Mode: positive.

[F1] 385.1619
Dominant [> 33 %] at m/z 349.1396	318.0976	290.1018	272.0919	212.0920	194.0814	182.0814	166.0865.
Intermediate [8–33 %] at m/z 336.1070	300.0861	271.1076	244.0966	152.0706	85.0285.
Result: Precursor loses 2 H2O to 349.1396, C8H13NO5 to 182.0814. Small ions: 166.0865 C9H12NO2+, 152.0706 C8H10NO2+, 85.0285 C4H5O2+. Ranked ion formulas (unconfirmed): C17H25N2O8+, score 0.26. It comes off at 0.6 min.

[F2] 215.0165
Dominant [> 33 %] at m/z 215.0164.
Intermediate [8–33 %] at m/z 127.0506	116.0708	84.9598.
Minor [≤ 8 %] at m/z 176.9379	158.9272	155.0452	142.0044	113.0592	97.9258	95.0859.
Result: Reads as inorganic or metal-containing ion. This scan alone may not settle the call. It comes off at 0.6 min.

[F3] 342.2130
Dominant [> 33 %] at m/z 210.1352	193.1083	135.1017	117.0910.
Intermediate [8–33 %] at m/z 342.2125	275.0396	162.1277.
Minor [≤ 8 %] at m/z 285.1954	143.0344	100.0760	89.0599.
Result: Tentative composition C14H32NO8+. Another ion of the same compound would help confirm this. It comes off at 0.6 min.

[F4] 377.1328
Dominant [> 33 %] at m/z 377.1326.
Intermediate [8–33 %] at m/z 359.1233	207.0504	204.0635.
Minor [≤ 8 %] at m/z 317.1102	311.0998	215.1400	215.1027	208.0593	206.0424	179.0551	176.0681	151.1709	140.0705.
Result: Precursor loses H2O to 359.1233. Small ions: 140.0705 C7H10NO2+. It comes off at 0.7 min.

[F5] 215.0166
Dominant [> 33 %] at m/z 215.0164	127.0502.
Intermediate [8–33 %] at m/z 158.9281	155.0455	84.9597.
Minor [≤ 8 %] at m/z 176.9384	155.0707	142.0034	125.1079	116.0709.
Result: Reads as inorganic or metal-containing ion. This scan alone may not settle the call. It comes off at 0.7 min.

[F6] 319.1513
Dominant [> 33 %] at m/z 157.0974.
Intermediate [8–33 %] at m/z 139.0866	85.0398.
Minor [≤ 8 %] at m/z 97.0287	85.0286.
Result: Tentative composition C13H23N2O7+. It comes off at 0.7 min.
Peak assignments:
m/z 85.0286 C4H5O2+
m/z 85.0398 C3H5N2O+
m/z 139.0866 C7H11N2O+
m/z 157.0974 C7H13N2O2+

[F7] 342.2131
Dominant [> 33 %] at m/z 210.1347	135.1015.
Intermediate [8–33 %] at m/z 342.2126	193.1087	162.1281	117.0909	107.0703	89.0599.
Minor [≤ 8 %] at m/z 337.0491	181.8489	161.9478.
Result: Tentative composition C14H32NO8+. Another ion of the same compound would help confirm this. It comes off at 0.7 min.
Peak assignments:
m/z 89.0599 C4H9O2+
m/z 107.0703 C4H11O3+
m/z 117.0909 C6H13O2+
m/z 135.1015 C6H15O3+
m/z 162.1281 C11H16N+
m/z 210.1347 C8H20NO5+
m/z 342.2126 C14H32NO8+ precursor

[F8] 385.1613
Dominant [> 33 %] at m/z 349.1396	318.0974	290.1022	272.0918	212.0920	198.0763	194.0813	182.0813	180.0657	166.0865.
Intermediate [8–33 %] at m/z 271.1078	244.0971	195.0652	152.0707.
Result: Precursor loses 2 H2O to 349.1396, C8H13NO5 to 182.0813. Ranked ion formulas (unconfirmed): C17H25N2O8+, score 0.87. Top candidate: [M+H]+ of C17H24N2O8. Assuming C17H25N2O8+: peaks explained: 349.1396 C17H21N2O6+, 318.0974 C16H16NO6+, 290.1022 C15H16NO5+, 272.0918 C15H14NO4+, 271.1078 C15H15N2O3+, 244.0971 C14H14NO3+, 212.0920 C10H14NO4+, 198.0763 C9H12NO4+, 195.0652 C10H11O4+, 194.0813 C10H12NO3+, 182.0813 C9H12NO3+, 180.0657 C9H10NO3+, 166.0865 C9H12NO2+, 152.0707 C8H10NO2+. It comes off at 0.7 min.

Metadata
Organism or sample type: Cucumis melo
MS platform: q-exactive
Treatment: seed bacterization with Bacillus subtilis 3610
Material: leaf
Time: 45 days plant
Project: Bacterized plants 2 - control and 3610
